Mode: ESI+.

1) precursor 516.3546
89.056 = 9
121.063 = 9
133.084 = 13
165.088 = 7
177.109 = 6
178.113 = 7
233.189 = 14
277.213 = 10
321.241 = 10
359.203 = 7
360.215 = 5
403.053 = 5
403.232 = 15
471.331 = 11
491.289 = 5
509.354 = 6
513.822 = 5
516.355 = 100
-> Tentative composition C24H54NO8S+. This spectrum alone may not be enough to confirm it. Observed at 505 s.

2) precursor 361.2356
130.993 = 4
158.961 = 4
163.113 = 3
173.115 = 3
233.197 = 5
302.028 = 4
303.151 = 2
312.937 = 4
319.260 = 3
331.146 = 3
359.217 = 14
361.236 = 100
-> Tentative composition C20H34NaO4+. This scan alone may not settle the call. Observed at 514 s.

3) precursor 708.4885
87.040 = 4
89.055 = 11
119.052 = 5
121.063 = 17
133.081 = 11
165.091 = 4 C10H13O2+
177.113 = 10 C8H17O4+
209.119 = 4
221.138 = 5 C10H21O5+
233.190 = 21
277.217 = 17 C18H29O2+
278.227 = 5
303.231 = 4 C20H31O2+
345.905 = 4
463.258 = 4
691.466 = 8 C36H67O12+
692.457 = 10 C35H66NO12+
708.487 = 100 C36H70NO12+ precursor
-> Tentative composition C36H70NO12+. Observed at 517 s.

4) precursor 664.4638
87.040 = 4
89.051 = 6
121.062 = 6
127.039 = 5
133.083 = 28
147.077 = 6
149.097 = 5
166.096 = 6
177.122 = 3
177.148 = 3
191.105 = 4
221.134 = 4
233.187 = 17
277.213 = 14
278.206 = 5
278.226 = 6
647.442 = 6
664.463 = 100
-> Ion formula C34H66NO11+; adduct and structure open. This scan alone may not settle the call. Observed at 517 s.

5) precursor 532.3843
89.056 = 20
121.065 = 5
133.084 = 8
165.088 = 9
167.105 = 6 C10H15O2+
177.111 = 5
209.119 = 5
221.132 = 6 C17H17+
233.191 = 20
234.192 = 5
277.217 = 15 C18H29O2+ (piece *CCOCCOc1ccc(C(C)(C)CC(C)(C)C)cc1)
321.244 = 5
365.267 = 4
403.229 = 13 C20H35O8+ (piece *c1ccc(OCCOCCOCCOCCOCCOCCOCCO)cc1)
412.822 = 4
515.357 = 40 C28H51O8+
516.358 = 8
532.385 = 100 C28H54NO8+ precursor
-> [M+NH4]+ of C28H50O8, probably CC(C)(C)CC(C)(C)c1ccc(OCCOCCOCCOCCOCCOCCOCCO)cc1. Likely class: Benzene and substituted derivatives. Observed at 520 s.
Candidates for C28H50O8 [M+NH4]+, with the chance of each: CC(C)(C)CC(C)(C)c1ccc(OCCOCCOCCOCCOCCOCCOCCO)cc1, p=0.72; CCCCCC(C)(C)c1ccc(OCCOCCOCCOCCOCCOCCOCCO)cc1, p=0.04; not listed, p=0.24

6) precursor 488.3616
89.059 = 11
121.064 = 19
133.085 = 25
136.129 = 7
147.082 = 10
177.114 = 17
209.116 = 9 C12H17O3+
233.191 = 38
271.160 = 9
277.216 = 21
278.224 = 8
359.207 = 30 C18H31O7+
396.982 = 8
471.330 = 61 C26H47O7+
472.329 = 11 C25H46NO7+
480.778 = 7
486.176 = 8
488.360 = 100 C26H50NO7+ precursor
-> Ion formula C26H50NO7+; adduct and structure open. Likely class: Benzene and substituted derivatives. This scan alone may not settle the call. Observed at 521 s.

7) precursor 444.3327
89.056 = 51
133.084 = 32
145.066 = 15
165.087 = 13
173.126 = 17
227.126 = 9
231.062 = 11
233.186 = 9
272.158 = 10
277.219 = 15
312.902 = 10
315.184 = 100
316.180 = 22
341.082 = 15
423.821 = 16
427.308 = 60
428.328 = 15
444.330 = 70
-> Tentative composition C24H46NO6+. Much of the strong signal is not assigned to this ion. Observed at 523 s.

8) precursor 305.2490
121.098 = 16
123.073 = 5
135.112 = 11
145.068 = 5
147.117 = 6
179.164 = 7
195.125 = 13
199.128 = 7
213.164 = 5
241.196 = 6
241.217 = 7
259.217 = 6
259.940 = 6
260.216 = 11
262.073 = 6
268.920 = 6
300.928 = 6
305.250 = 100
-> Ion formula C20H33O2+; adduct and structure open. This scan alone may not settle the call. Observed at 526 s.

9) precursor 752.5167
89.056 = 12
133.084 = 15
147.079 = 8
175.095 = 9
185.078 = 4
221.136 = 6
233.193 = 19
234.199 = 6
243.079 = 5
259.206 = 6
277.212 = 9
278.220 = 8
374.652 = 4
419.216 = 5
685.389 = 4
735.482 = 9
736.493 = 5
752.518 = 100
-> Tentative composition C38H74NO13+. Observed at 526 s.

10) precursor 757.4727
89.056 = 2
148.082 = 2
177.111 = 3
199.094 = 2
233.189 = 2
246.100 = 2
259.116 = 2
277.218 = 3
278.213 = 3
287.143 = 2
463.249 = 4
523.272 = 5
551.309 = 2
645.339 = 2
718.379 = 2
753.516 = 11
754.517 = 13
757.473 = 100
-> Tentative composition C38H70NaO13+. This ion alone may not settle the call. Observed at 535 s.

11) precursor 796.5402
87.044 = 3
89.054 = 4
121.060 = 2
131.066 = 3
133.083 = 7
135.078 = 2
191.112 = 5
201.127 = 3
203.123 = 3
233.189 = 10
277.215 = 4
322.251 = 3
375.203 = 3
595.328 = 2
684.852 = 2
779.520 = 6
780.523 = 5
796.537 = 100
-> Tentative composition C40H78NO14+. This scan alone may not settle the call. Observed at 542 s.

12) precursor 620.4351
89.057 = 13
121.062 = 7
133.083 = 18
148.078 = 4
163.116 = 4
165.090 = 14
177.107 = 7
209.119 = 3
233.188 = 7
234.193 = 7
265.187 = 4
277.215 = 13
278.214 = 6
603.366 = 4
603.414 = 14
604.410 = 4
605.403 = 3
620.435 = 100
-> C32H62NO10+; most likely C32H58O10 as [M+NH4]+. No structure assigned. Observed at 543 s.

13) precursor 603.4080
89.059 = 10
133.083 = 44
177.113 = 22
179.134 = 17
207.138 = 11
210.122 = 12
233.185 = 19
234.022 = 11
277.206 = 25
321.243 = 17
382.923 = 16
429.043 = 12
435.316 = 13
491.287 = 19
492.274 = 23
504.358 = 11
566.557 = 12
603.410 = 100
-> Ion formula C32H59O10+; adduct and structure open. This ion alone may not settle the call. Observed at 543 s.

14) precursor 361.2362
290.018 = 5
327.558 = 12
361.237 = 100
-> Tentative composition C22H33O4+. This scan alone may not settle the call. Observed at 544 s.

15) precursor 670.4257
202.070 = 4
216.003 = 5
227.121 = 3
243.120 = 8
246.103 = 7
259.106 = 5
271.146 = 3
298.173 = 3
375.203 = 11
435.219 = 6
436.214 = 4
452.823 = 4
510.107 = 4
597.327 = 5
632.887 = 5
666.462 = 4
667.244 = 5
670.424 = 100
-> Tentative formulas, best first: C32H65NO11P+, score 0.12. Observed at 544 s.

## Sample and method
Source: Citrus sinensis
Acquired on: maXis 4G
Study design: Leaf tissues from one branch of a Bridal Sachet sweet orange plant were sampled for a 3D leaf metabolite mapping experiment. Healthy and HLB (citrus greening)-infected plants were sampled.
This injection: extract: ethanol (100%); material: leaf
Title: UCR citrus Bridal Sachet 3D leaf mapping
